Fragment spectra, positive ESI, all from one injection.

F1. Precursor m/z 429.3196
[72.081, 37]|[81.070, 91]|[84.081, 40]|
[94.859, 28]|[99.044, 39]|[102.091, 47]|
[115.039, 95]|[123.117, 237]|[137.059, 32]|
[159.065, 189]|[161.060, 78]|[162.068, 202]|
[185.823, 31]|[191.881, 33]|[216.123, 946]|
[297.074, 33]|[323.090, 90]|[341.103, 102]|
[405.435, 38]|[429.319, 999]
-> By mass alone: 159.065 C7H11O4+, 123.117 C9H15+, 115.039 C5H7O3+, 81.070 C6H9+. Observed at 188 s.

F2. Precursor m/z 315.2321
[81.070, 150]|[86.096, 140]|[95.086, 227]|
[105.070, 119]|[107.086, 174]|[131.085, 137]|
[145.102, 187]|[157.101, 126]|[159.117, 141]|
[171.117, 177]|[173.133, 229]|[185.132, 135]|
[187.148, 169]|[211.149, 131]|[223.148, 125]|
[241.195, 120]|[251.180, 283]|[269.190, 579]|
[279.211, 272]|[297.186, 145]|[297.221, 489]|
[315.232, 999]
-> Neutral losses: H2O to 297.221, 2 H2O to 279.211, C2H6O to 269.190. By mass alone: 173.133 C13H17+, 171.117 C13H15+, 159.117 C12H15+, 157.101 C12H13+, 145.102 C11H13+, 131.085 C10H11+, 107.086 C8H11+, 105.070 C8H9+, 95.086 C7H11+, 86.096 C5H12N+, 81.070 C6H9+. Commonly read as 86.096 (leucine or isoleucine immonium), though other structures fit. Observed at 185 s.

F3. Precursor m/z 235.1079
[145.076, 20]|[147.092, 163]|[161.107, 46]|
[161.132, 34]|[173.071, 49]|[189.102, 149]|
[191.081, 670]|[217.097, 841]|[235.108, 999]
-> Tentatively 4-(2-hydroxyethyl)-6,7-dimethyl-1H-quinoxaline-2,3-dione, Cc1cc2[nH]c(=O)c(=O)n(CCO)c2cc1C (C12H14N2O3, [M+H]+). Likely class: Diazanaphthalenes. Observed at 174 s.
Peak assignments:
235.108 C12H15N2O3+ (precursor)
217.097 C12H13N2O2+ loss of H2O
191.081 C10H11N2O2+ loss of C2H4O
189.102 C11H13N2O+ loss of CH2O2
173.071 C10H9N2O+ loss of C2H6O2
161.107 C10H13N2+ loss of C2H2O3
147.092 C9H11N2+ loss of C3H4O3
Structure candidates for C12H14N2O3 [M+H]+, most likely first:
59% 4-(2-hydroxyethyl)-6,7-dimethyl-1H-quinoxaline-2,3-dione, Cc1cc2[nH]c(=O)c(=O)n(CCO)c2cc1C
41% not listed

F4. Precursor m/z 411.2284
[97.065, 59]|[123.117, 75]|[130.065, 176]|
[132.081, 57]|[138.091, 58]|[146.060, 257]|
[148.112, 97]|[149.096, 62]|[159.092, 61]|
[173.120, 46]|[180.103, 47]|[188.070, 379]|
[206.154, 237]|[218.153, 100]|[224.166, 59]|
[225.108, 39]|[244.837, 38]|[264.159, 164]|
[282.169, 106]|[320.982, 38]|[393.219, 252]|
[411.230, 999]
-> Ion C24H31N2O4+, likely [M+H]+ of C24H30N2O4; structure open. This scan alone may not settle the call. Observed at 189 s.
Peak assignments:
411.230 C24H31N2O4+ (precursor)
393.219 C24H29N2O3+ loss of H2O
282.169 C15H24NO4+
264.159 C15H22NO3+
218.153 C14H20NO+
206.154 C13H20NO+
188.070 C11H10NO2+
180.103 C10H14NO2+
173.120 C12H15N+•
159.092 C10H11N2+
149.096 C10H13O+
148.112 C10H14N+
146.060 C9H8NO+
138.091 C8H12NO+
132.081 C9H10N+
130.065 C9H8N+
123.117 C9H15+
97.065 C6H9O+

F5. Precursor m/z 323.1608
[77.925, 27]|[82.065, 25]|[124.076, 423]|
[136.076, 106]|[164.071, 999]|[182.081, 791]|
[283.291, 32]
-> Ion formula probably C16H23N2O5+. Observed at 173 s.
Peak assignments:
182.081 C9H12NO3+
164.071 C9H10NO2+
136.076 C8H10NO+
124.076 C7H10NO+

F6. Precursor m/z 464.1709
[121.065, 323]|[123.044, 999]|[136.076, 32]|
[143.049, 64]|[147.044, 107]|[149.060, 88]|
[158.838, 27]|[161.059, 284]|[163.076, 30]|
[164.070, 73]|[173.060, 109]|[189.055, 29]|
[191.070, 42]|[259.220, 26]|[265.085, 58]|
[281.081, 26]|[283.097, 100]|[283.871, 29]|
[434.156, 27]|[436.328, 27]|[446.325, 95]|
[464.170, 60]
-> Ion formula probably C26H26NO7+. Observed at 177 s.
Peak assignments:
464.170 C26H26NO7+ (precursor)
283.097 C17H15O4+
265.085 C17H13O3+
191.070 C11H11O3+
173.060 C11H9O2+
164.070 C9H10NO2+
161.059 C10H9O2+
149.060 C9H9O2+
147.044 C9H7O2+
143.049 C10H7O+
123.044 C7H7O2+
121.065 C8H9O+

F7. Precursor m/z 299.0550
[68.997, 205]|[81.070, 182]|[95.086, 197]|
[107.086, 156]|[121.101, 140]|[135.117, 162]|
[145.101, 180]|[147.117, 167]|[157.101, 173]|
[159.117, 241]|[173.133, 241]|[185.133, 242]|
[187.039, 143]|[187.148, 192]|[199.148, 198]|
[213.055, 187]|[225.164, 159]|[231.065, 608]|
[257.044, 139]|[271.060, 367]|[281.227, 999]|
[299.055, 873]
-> Ion C16H11O6+, likely [M+H]+ of C16H10O6; structure open. Observed at 199 s.

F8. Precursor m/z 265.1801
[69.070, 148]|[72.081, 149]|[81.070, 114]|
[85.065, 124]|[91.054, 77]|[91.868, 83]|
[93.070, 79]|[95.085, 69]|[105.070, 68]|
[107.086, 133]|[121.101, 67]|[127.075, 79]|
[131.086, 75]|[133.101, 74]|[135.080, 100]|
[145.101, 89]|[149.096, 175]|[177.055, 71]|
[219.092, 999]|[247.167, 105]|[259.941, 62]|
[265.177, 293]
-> Ion formula probably C16H25O3+. Observed at 172 s.

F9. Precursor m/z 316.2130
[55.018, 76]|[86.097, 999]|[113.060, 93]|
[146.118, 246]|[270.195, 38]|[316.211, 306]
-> Ion formula probably C16H30NO5+. This scan alone may not settle the call. Observed at 184 s.
Peak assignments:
316.211 C16H30NO5+ (precursor)
146.118 C7H16NO2+
113.060 C6H9O2+
86.097 C5H12N+
55.018 C3H3O+

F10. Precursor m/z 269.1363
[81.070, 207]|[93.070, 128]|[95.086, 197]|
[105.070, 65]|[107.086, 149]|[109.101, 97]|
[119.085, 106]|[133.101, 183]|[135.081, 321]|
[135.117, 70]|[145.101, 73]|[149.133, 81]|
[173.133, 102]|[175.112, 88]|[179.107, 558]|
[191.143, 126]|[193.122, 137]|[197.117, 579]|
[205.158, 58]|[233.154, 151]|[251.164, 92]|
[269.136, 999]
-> Ion formula probably C12H22NaO5+. This spectrum alone may not be enough to confirm it. Observed at 162 s.
Peak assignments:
269.136 C12H22NaO5+ (precursor)
197.117 C11H17O3+ loss of CH5NaO2
193.122 C12H17O2+ loss of H5NaO3
179.107 C11H15O2+ loss of CH7NaO3
175.112 C12H15O+ loss of H7NaO4
149.133 C11H17+
145.101 C11H13+
135.081 C9H11O+
119.085 C9H11+
109.101 C8H13+
107.086 C8H11+
105.070 C8H9+
95.086 C7H11+
93.070 C7H9+
81.070 C6H9+

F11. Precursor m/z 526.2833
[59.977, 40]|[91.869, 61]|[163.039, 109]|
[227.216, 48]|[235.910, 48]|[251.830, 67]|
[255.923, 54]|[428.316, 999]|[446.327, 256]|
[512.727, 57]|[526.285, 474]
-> Ion formula probably C27H44NO7S+. Observed at 181 s.
Peak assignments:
526.285 C27H44NO7S+ (precursor)
446.327 C27H44NO4+ loss of SO3
428.316 C27H42NO3+ loss of H2O4S
163.039 C9H7O3+

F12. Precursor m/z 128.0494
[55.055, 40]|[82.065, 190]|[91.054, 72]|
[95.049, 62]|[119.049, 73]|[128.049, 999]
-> Ion formula probably C9H6N+. Another ion of the same compound would help confirm this. Observed at 161 s.

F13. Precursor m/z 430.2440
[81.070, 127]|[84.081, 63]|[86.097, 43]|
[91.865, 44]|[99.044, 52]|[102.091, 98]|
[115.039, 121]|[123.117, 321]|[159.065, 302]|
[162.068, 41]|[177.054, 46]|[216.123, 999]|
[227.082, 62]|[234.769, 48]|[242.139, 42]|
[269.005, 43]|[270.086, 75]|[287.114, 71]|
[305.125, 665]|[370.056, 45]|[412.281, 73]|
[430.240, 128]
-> Tentatively COC(=O)CCC(=O)OCCN1C(C)(C)CC(OC(=O)CCC(=O)OC)CC1(C)C (C21H35NO8, [M+H]+). This scan alone may not settle the call. Observed at 190 s.
Peak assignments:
430.240 C21H36NO8+ (precursor)
242.139 C12H20NO4+
216.123 C10H18NO4+
159.065 C7H11O4+
123.117 C9H15+
115.039 C5H7O3+
102.091 C5H12NO+
99.044 C5H7O2+
86.097 C5H12N+
84.081 C5H10N+
81.070 C6H9+
Structure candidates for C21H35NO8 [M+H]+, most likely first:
61% COC(=O)CCC(=O)OCCN1C(C)(C)CC(OC(=O)CCC(=O)OC)CC1(C)C
39% not listed

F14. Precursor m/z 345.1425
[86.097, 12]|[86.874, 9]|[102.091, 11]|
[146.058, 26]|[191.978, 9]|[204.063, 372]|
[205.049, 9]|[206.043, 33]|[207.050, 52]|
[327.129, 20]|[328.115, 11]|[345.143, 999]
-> Ion formula probably C16H22N2NaO5+. Another ion of the same compound would help confirm this. Observed at 171 s.
Peak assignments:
345.143 C16H22N2NaO5+ (precursor)
207.050 C8H10NNaO4+•
206.043 C8H9NNaO4+
204.063 C9H11NNaO3+
146.058 C7H9NNaO+

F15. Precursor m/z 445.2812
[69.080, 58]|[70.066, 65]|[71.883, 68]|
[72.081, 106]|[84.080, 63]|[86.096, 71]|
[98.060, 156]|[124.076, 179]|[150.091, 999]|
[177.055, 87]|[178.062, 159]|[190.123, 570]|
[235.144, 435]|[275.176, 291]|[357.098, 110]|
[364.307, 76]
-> Tentative formulas, best first: C24H37N4O4+ 0.53. If right, neutral C24H36N4O4, [M+H]+. Under C24H37N4O4+: assigned ions: 275.176 C16H23N2O2+, 235.144 C13H19N2O2+, 190.123 C12H16NO+, 178.062 C8H8N3O2+, 177.055 C10H9O3+, 150.091 C9H12NO+, 124.076 C7H10NO+, 98.060 C5H8NO+, 86.096 C5H12N+, 84.080 C5H10N+, 72.081 C4H10N+, 70.066 C4H8N+. Observed at 173 s.

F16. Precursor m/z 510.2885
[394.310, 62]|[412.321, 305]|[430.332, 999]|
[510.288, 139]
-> Ion formula probably C27H44NO6S+. Likely class: Steroids and steroid derivatives. Observed at 197 s.
Peak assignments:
510.288 C27H44NO6S+ (precursor)
430.332 C27H44NO3+ loss of SO3
412.321 C27H42NO2+ loss of H2O4S

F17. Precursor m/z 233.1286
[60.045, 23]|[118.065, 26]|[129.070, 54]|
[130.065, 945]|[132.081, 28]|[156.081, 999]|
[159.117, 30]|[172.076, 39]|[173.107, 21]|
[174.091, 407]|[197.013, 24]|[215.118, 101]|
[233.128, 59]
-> Tentatively N-acetyl-l-tryptophanol, CC(=O)NC(CO)Cc1c[nH]c2ccccc12 (C13H16N2O2, [M+H]+). Likely class: Indoles and derivatives. Observed at 168 s.
Peak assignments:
233.128 C13H17N2O2+ (precursor)
215.118 C13H15N2O+ loss of H2O
174.091 C11H12NO+ loss of C2H5NO
156.081 C11H10N+ loss of C2H7NO2
130.065 C9H8N+
129.070 C10H9+
Structure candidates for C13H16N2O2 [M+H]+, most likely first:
62% N-acetyl-l-tryptophanol, CC(=O)NC(CO)Cc1c[nH]c2ccccc12
38% not listed

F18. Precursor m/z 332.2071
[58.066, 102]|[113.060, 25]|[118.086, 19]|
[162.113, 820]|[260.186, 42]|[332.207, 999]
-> Tentatively the lipid CAR 9:1;O2 (C16H29NO6, [M+H]+). This scan alone may not settle the call. Observed at 163 s.
Peak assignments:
332.207 C16H30NO6+ (precursor)
260.186 C13H26NO4+ loss of C3H4O2
162.113 C7H16NO3+
58.066 C3H8N+

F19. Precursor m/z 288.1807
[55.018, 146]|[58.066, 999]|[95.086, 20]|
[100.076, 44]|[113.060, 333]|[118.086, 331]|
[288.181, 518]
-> Ion formula probably C14H26NO5+. Observed at 163 s.
Peak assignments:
288.181 C14H26NO5+ (precursor)
118.086 C5H12NO2+
113.060 C6H9O2+
100.076 C5H10NO+
58.066 C3H8N+
55.018 C3H3O+

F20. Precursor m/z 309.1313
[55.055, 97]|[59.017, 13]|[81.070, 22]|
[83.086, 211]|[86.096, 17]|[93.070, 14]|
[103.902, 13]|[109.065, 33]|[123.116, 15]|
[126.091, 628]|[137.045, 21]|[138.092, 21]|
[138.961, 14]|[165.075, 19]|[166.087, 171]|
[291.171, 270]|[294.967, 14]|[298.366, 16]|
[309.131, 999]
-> By mass alone: 166.087 C9H12NO2+, 126.091 C7H12NO+, 109.065 C7H9O+, 83.086 C6H11+, 55.055 C4H7+. Observed at 186 s.

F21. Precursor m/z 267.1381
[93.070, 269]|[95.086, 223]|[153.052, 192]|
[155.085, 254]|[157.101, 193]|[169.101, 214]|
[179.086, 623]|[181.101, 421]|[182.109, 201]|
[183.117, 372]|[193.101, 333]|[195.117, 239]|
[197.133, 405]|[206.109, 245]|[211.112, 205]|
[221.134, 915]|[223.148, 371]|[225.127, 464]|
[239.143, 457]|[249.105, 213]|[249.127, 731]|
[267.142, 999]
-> Composition C18H19O2+; not identified further. Observed at 181 s.
Peak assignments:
249.127 C18H17O+ loss of H2O
239.143 C17H19O+ loss of CO
225.127 C16H17O+ loss of C2H2O
223.148 C17H19+ loss of CO2
211.112 C15H15O+ loss of C3H4O
206.109 C16H14+•
197.133 C15H17+ loss of C3H2O2
195.117 C15H15+ loss of C3H4O2
193.101 C15H13+ loss of C3H6O2
183.117 C14H15+ loss of C4H4O2
182.109 C14H14+•
181.101 C14H13+ loss of C4H6O2
179.086 C14H11+ loss of C4H8O2
169.101 C13H13+ loss of C5H6O2
157.101 C12H13+
155.085 C12H11+
95.086 C7H11+
93.070 C7H9+

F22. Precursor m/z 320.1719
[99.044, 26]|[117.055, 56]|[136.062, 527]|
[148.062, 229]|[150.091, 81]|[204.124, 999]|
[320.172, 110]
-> Ion C15H22N5O3+, likely [M+H]+ of C15H21N5O3; structure open. Observed at 180 s.
Peak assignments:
320.172 C15H22N5O3+ (precursor)
204.124 C10H14N5+
150.091 C9H12NO+
148.062 C6H6N5+
136.062 C5H6N5+
117.055 C5H9O3+
Structure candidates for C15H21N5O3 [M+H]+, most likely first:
30% CC(C)=CCNc1ncnc2c1ncn2C1CC(O)C(CO)O1
4% 5  -Deoxy-deoxyzeatin riboside, CC(C)=CCNc1ncnc2c1ncn2C1OC(C)C(O)C1O
66% not listed

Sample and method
Source given for the study: environmental samples
MS platform: Q Exactive
Preparation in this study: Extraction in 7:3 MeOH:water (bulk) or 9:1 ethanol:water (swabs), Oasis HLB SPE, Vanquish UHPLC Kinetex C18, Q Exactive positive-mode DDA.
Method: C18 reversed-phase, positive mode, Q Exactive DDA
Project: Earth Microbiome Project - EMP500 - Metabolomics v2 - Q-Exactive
